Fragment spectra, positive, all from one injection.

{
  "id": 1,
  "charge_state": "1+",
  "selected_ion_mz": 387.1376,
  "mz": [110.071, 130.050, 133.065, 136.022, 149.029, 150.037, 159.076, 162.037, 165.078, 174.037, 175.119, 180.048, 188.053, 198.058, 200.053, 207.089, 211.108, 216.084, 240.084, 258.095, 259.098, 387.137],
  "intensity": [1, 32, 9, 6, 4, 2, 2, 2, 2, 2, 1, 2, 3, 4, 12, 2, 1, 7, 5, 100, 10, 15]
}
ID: Losses from the precursor: C5H7NO3 to 258.095. Formula candidates: C20H23N2O4S+ (98% of fragment height). The first would be C20H22N2O4S as [M+H]+. Under C20H23N2O4S+: main product ions: 258.095 C15H16NOS+, 240.084 C15H14NS+, 216.084 C13H14NS+, 200.053 C12H10NS+, 136.022 C7H6NS+, 133.065 C9H9O+, 130.050 C5H8NO3+. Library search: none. Retention 109 s.

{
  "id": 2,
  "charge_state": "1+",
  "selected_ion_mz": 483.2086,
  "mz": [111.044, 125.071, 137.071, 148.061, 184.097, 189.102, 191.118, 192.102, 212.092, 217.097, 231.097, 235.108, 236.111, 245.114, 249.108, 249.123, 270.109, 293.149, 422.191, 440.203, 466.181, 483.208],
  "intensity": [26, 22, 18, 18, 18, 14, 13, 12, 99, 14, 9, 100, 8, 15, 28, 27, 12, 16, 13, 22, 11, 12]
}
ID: Losses from the precursor: NH3 to 466.181, HNCO to 440.203. Formula candidates: C21H31N4O9+ (100% of fragment height). The first would be C21H30N4O9 as [M+H]+. Under C21H31N4O9+: fragment formulas: 466.181 C21H28N3O9+, 440.203 C20H30N3O8+, 422.191 C20H28N3O7+, 293.149 C15H21N2O4+, 270.109 C11H16N3O5+, 249.123 C13H17N2O3+, 249.108 C9H17N2O6+, 245.114 C10H17N2O5+, 235.108 C12H15N2O3+, 231.097 C9H15N2O5+, 217.097 C12H13N2O2+, 212.092 C10H14NO4+, 192.102 C11H14NO2+, 191.118 C11H15N2O+, 189.102 C11H13N2O+, 184.097 C9H14NO3+, 148.061 C5H10NO4+, 137.071 C7H9N2O+, 125.071 C6H9N2O+, 111.044 C6H7O2+. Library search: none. Retention 107 s.

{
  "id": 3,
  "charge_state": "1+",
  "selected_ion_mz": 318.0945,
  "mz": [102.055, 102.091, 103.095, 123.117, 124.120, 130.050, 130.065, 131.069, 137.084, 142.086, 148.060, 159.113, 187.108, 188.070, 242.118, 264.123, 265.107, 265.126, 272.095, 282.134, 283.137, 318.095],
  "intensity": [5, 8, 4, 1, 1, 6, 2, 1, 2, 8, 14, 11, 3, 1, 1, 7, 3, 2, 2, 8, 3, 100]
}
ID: Ion C14H17NNaO6+, likely [M+Na]+ of C14H17NO6; structure open. Another ion of the same compound would help confirm this. Retention 110 s.
Assigned peaks: 318.095 C14H17NNaO6+ (precursor) | 265.107 C14H17O5+ (NNaO lost) | 188.070 C11H10NO2+ | 148.060 C5H10NO4+ | 142.086 C7H12NO2+ | 137.084 C8H11NO+• | 130.065 C9H8N+ | 130.050 C5H8NO3+ | 123.117 C9H15+ | 102.091 C5H12NO+ | 102.055 C4H8NO2+

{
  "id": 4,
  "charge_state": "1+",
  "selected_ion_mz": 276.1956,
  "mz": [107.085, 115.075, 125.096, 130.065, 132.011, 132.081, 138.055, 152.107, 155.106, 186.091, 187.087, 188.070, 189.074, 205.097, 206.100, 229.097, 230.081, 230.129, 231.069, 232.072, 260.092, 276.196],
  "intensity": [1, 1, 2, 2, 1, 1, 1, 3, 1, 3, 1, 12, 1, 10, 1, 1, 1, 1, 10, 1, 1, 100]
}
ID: Ion formula probably C17H26NO2+. Retention 103 s.

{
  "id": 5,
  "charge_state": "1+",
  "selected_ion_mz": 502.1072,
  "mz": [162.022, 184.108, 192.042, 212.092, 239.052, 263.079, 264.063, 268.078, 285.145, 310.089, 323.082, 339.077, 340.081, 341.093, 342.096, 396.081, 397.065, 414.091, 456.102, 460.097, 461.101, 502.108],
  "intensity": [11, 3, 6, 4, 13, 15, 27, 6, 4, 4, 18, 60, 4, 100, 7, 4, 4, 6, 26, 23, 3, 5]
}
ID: Losses from the precursor: C2H2O to 460.097, CH2O2 to 456.102. Formula candidates: C26H20N3O6S+ (97% of fragment height); C22H20N3O11+ (97% of fragment height). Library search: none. Retention 111 s.

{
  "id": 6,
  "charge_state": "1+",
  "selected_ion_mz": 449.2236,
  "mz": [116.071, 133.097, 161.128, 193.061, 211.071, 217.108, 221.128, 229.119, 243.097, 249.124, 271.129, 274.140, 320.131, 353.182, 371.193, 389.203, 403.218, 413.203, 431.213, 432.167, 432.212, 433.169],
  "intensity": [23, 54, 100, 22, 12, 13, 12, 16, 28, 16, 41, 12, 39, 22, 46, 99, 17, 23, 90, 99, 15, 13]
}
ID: Ion C18H33N4O9+, likely [M+H]+ of C18H32N4O9; structure open. Retention 112 s.
Assigned peaks: 431.213 C18H31N4O8+ (H2O lost) | 413.203 C18H29N4O7+ (2 H2O lost) | 403.218 C17H31N4O7+ (CH2O2 lost) | 389.203 C16H29N4O7+ (C2H4O2 lost) | 371.193 C16H27N4O6+ (C2H6O3 lost) | 320.131 C11H20N4O7+• | 274.140 C11H20N3O5+ | 271.129 C12H19N2O5+ | 243.097 C10H15N2O5+ | 229.119 C10H17N2O4+ | 221.128 C12H17N2O2+ | 217.108 C11H13N4O+ | 211.071 C9H11N2O4+ | 193.061 C9H9N2O3+ | 161.128 C7H17N2O2+ | 133.097 C5H13N2O2+ | 116.071 C5H10NO2+
Candidates for C18H32N4O9 [M+H]+, with the chance of each: Fradiamine B, CC(=O)N(O)CCCCCNC(=O)C(O)(CC(=O)O)CC(=O)NCCCN(O)C(C)=O: 0.30 | CC(=O)N(O)CCCCCNC(=O)CC(O)(CC(=O)NCCCN(O)C(C)=O)C(=O)O: 0.26 | something else: 0.44

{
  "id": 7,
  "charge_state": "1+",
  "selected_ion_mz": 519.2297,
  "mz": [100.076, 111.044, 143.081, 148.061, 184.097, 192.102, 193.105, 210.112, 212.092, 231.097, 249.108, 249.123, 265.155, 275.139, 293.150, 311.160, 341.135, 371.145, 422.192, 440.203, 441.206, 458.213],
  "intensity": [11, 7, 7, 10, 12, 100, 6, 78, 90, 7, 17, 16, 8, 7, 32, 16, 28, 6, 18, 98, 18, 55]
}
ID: By mass alone: 143.081 C6H11N2O2+, 100.076 C5H10NO+. Formula candidates: C21H35N4O11+ (100% of fragment height). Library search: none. Retention 66 s.

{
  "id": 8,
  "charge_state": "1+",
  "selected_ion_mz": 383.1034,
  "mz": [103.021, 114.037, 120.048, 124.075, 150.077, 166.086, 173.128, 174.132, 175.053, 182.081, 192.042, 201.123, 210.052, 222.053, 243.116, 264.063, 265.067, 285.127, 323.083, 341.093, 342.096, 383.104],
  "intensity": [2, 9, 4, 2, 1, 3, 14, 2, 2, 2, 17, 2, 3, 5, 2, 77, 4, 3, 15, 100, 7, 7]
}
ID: Losses from the precursor: C2H2O to 341.093, C2H4O2 to 323.083. No confident formula. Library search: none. Retention 111 s.

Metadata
Sample origin: Streptomyces sp.
MS platform: Q Exactive
Study design: Culture extracts of about 100 Streptomyces strains grown on ISP-2 agar medium were profiled by untargeted LC-MS/MS to expand public MS/MS data on actinomycete natural products. The design is a survey of many strains, with no treatment comparison.
Extract: methanol
Time: 14 days
Material: culture extract
Method: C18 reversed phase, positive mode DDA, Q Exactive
Medium: ISP-2 agar
Project: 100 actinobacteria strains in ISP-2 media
